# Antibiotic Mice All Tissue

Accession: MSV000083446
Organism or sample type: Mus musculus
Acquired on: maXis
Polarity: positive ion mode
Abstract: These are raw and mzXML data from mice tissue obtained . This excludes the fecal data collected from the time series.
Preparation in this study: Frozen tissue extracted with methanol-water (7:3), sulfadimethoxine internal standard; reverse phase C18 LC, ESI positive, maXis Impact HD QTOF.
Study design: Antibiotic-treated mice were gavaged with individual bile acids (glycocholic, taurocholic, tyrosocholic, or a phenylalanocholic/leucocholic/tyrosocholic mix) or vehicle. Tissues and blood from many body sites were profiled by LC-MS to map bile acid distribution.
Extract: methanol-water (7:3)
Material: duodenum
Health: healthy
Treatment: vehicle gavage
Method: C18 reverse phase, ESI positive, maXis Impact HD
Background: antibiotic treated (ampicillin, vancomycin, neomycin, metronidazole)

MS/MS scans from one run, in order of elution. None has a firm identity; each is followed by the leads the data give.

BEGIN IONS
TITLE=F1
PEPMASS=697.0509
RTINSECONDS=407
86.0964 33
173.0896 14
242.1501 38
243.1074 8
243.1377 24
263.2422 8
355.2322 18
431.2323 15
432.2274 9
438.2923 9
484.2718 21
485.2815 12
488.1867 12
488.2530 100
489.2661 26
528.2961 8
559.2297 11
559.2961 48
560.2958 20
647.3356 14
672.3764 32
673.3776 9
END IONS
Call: By mass alone: 86.0964 C5H12N+. No confident formula. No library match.

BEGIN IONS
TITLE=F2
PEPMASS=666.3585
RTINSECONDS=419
120.9656 7
194.9955 9
228.0824 38 C8H15NNaO5+
246.0956 9 C10H16NO6+
272.0303 8
290.0396 22
308.0500 14
326.0649 9
337.2687 8 C19H38NaO3+
341.3058 17
344.2643 7
349.2370 7 C21H33O4+
367.2233 6 C17H36O6P+
444.2563 6
461.2660 100 C23H42O7P+
462.2676 32
495.2352 7 C22H40O10P+ loss of C7H18NNaO2
504.3085 8 C25H47NO7P+ loss of C4H11NaO5
623.0422 7
630.3495 14
631.3298 10
666.3527 22 C29H58NNaO12P+ (precursor)
END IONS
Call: Tentative composition C29H58NNaO12P+.
Candidates for C29H58NO12P [M+Na]+, with the chance of each: CCCCCCCCCCCCCCCCCC(=O)OCC(O)COP(=O)(O)OCCNCC1(O)OCC(O)C(O)C1O, p=10% | CCCCCCCCCCCCCCCCCC(=O)OC(CO)COP(=O)(O)OCCNCC1(O)OCC(O)C(O)C1O, p=5% | other, p=85%

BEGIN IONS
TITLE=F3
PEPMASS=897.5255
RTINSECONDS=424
112.9988 12 CH6O4P+
151.1465 5 C11H19+
169.0255 98 C4H10O5P+
170.0302 5
175.1529 5
187.0407 17
245.2218 5
263.2335 28
264.0240 6
264.2370 8
276.1194 4
311.2541 5
313.1357 5
337.2275 6
337.2749 100
338.2717 12
341.3074 6
431.2578 23 C29H35O3+
432.2627 10
448.3110 4
518.3251 10
532.2310 5
END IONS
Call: Tentative composition C44H83O14P2+.
Candidates for C22H41O7P [2M+H]+, with the chance of each: CCCCCC=CCC=CCCCCCCCC(=O)OCC(O)COP(=O)(O)OC, p=30% | other, p=70%

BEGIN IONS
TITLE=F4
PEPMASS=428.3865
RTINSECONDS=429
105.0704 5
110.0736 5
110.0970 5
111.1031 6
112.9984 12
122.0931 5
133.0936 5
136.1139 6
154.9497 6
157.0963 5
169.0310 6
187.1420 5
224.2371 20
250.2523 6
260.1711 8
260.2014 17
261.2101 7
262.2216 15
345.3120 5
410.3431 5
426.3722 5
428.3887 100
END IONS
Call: By mass alone: 110.0970 C7H12N+, 105.0704 C8H9+. No confident formula. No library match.

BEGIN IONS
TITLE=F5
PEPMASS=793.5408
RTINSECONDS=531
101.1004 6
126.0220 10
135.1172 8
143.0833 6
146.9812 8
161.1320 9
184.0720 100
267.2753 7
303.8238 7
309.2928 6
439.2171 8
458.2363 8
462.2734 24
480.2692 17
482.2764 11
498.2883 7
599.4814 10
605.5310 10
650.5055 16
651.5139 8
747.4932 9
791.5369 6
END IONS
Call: By mass alone: 161.1320 C12H17+, 135.1172 C10H15+. No confident formula. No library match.

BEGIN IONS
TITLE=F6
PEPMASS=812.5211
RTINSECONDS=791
146.9828 12 C4H4O4P+
184.0350 4
184.0715 100
185.0764 9
207.9972 16 C3H8NNaO6P+
346.0274 5
381.0465 6
412.8550 5
479.2406 4
498.2425 4
528.2432 5 C27H40NNaO6P+
629.5694 4
668.4810 5
810.4958 5
END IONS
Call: Tentative composition C45H76NNaO8P+. This ion alone may not settle the call.
